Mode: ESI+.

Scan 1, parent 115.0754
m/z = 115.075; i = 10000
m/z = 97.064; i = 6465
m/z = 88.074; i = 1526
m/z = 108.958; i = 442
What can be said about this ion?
Neutral losses: H2O to 97.064. Ion C6H11O2+, likely [M+H]+ of C6H10O2; structure open. A better scan would help confirm this. Retention 90 s.
Structure candidates for C6H10O2 [M+H]+, most likely first: 2-Hexenoic acid, CCCC=CC(=O)O (0.21); Cyclopentanecarboxylic acid, O=C(O)C1CCCC1 (0.04); Hexane-2,5-dione, CC(=O)CCC(C)=O (0.03); none of these (0.72)

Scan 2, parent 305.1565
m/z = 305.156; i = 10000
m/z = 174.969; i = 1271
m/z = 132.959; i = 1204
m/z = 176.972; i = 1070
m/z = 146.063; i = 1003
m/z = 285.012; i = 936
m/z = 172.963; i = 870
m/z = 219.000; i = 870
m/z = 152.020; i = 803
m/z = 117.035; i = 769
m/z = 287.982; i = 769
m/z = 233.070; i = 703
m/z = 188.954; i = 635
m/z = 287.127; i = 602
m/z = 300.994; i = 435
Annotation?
Composition C12H26NaO7+; not identified further. Another ion of the same compound would help confirm this. Retention 90 s.

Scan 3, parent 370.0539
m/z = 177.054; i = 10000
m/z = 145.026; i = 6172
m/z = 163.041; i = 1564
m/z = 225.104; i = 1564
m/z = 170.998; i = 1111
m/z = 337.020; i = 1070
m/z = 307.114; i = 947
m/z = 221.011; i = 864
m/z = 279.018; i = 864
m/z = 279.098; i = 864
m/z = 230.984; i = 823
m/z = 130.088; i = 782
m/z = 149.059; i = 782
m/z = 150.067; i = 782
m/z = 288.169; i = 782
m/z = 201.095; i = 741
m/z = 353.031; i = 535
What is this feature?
Tentative composition C13H17KNO9+. Another ion of the same compound would help confirm this. Retention 92 s.

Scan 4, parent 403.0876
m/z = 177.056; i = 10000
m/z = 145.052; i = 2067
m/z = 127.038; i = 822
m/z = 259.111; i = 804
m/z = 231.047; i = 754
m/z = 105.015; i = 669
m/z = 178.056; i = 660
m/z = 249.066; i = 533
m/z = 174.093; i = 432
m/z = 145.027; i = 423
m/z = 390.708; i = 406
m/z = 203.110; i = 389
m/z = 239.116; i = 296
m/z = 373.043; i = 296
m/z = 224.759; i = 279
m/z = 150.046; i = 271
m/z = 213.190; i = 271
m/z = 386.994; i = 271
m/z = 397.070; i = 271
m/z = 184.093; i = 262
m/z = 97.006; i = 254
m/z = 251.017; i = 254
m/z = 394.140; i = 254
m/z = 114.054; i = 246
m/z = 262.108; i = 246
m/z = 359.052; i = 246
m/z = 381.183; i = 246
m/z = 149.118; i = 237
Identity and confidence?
Composition C16H19O12+; not identified further. A better scan would help confirm this. Retention 94 s.

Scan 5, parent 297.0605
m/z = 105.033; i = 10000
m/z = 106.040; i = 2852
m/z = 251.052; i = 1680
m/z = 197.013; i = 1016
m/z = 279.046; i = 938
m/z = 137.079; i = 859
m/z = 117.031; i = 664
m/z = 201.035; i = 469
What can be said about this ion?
Formula candidates: C11H14NaO8+, score 0.29. Retention 96 s.

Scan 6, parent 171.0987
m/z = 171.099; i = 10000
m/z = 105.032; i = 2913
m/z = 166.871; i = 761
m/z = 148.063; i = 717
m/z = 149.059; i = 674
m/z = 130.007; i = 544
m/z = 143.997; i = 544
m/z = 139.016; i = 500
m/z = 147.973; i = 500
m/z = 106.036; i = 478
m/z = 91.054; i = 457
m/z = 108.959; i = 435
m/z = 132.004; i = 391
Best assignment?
Tentative composition C7H16NaO3+. Another ion of the same compound would help confirm this. Retention 97 s.

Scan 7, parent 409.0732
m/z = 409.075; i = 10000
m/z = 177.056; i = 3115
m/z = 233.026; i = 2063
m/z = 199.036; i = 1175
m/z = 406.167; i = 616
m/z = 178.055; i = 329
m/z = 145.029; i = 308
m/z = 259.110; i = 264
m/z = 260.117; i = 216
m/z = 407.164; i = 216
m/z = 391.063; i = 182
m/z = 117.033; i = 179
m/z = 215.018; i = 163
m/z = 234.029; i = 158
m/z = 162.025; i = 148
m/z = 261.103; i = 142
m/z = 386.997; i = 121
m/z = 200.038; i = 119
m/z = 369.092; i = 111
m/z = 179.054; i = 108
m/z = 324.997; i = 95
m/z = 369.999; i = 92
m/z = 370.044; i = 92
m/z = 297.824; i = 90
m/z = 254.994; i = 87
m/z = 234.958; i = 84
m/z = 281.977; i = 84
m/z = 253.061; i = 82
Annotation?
Tentative composition C16H18NaO11+. A better scan would help confirm this. Retention 99 s.

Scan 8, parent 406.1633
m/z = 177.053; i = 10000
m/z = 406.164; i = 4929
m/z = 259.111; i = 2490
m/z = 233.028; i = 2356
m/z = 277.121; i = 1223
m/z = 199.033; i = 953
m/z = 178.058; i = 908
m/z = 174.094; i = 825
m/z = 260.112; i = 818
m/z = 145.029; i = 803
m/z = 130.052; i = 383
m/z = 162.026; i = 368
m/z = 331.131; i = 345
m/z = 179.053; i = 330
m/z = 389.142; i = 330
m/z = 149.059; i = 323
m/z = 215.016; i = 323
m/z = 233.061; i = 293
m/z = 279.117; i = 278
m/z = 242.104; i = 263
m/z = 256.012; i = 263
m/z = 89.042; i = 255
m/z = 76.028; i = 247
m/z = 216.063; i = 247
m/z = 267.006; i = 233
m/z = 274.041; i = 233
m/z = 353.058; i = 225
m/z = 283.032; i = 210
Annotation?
Neutral losses: C5H7NO3 to 277.121. Tentative composition C24H24NO5+. A better scan would help confirm this. Retention 101 s.

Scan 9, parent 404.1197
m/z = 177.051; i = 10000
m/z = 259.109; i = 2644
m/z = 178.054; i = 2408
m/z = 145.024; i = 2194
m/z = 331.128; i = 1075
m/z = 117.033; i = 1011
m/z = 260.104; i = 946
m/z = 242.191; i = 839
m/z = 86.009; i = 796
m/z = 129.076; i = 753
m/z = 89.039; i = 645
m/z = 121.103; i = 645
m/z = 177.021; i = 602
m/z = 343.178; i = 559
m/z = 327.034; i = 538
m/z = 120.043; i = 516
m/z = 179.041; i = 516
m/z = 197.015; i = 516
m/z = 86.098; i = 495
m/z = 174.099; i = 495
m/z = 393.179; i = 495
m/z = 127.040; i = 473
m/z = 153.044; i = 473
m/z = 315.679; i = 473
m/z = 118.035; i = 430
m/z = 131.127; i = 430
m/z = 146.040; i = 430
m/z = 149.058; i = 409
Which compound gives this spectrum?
Composition C16H22NO11+; not identified further. Another ion of the same compound would help confirm this. Some main peaks are unassigned, so the spectrum may be mixed. Retention 103 s.

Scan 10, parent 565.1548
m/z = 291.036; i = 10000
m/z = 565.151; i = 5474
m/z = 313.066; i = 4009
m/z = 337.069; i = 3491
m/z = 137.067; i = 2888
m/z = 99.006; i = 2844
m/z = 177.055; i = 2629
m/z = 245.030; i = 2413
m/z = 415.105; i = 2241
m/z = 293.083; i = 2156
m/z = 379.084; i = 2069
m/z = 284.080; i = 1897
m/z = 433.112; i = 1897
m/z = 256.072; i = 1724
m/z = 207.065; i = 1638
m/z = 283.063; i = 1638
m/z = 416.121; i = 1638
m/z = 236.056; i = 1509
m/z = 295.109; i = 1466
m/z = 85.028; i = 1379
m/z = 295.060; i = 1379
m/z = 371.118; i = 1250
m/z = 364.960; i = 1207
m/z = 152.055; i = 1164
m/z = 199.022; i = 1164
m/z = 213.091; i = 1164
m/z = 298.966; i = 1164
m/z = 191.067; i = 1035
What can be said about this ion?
Neutral losses: C5H8O4 to 433.112. Peaks explained: 337.069 C19H13O6+, 291.036 C10H11O10+, 99.006 C4H3O3+. Tentative composition C26H29O14+. Retention 106 s.

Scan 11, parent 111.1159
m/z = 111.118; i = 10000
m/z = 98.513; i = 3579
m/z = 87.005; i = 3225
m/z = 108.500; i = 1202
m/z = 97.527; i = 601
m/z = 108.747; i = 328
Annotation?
Tentative composition C8H15+. A better scan would help confirm this. Retention 108 s.

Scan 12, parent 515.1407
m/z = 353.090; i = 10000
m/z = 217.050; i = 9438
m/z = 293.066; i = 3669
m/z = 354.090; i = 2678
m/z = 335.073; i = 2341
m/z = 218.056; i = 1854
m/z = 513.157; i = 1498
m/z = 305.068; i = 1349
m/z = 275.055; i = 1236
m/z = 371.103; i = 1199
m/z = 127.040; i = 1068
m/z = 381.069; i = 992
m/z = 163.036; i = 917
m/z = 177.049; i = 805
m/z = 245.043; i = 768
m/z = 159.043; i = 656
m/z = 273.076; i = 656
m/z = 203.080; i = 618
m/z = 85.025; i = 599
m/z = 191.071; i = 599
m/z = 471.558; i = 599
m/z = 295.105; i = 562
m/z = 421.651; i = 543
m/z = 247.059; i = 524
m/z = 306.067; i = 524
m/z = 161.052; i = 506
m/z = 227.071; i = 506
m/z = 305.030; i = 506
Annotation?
Neutral losses: C6H10O5 to 353.090, C6H12O6 to 335.073. Fragment formulas: 335.073 C16H15O8+, 305.068 C8H17O12+, 293.066 C14H13O7+, 217.050 C12H9O4+. Ion C22H27O14+, likely [M+H]+ of C22H26O14; structure open. Retention 111 s.

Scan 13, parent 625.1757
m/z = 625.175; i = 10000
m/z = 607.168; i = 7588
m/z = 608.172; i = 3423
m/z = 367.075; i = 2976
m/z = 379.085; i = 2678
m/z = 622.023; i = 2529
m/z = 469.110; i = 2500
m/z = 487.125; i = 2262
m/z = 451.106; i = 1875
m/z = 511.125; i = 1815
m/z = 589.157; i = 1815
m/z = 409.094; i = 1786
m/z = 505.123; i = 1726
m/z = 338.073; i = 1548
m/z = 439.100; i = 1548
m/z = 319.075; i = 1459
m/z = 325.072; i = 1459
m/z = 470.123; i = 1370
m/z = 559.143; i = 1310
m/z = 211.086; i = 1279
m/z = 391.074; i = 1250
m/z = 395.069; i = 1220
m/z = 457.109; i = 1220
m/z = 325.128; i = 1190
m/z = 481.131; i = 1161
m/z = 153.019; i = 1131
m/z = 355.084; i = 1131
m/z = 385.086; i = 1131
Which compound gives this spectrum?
Neutral losses: 2 H2O to 589.157. Peaks explained: 607.168 C28H31O15+, 451.106 C17H23O14+, 379.085 C14H19O12+. Tentative composition C28H33O16+. Retention 115 s.

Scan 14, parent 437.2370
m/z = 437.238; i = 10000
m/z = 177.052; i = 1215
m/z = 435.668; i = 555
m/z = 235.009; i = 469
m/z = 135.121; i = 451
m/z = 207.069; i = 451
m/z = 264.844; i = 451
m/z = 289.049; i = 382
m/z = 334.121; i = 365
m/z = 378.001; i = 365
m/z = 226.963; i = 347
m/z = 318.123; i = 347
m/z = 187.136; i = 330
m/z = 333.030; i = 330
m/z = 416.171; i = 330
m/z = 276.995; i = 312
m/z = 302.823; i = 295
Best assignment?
Tentative composition C18H38NaO10+. Another ion of the same compound would help confirm this. Retention 118 s.

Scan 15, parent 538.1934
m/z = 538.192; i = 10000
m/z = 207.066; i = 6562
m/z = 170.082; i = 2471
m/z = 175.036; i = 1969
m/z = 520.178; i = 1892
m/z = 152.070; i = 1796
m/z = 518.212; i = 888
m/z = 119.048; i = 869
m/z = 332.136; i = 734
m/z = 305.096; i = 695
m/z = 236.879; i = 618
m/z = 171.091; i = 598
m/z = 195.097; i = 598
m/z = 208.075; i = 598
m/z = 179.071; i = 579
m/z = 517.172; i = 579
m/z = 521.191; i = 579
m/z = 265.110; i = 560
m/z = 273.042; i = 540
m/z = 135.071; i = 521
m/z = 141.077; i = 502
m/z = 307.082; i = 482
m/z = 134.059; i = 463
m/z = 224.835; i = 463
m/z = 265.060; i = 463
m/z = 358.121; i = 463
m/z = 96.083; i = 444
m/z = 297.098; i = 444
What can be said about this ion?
Neutral losses: H2O to 520.178. Tentative composition C25H32NO12+. A better scan would help confirm this. Retention 121 s.

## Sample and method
Organism or sample type: Citrus sinensis
Instrument: maXis 4G
Material: leaf
Extract: ethanol (100%)
Project: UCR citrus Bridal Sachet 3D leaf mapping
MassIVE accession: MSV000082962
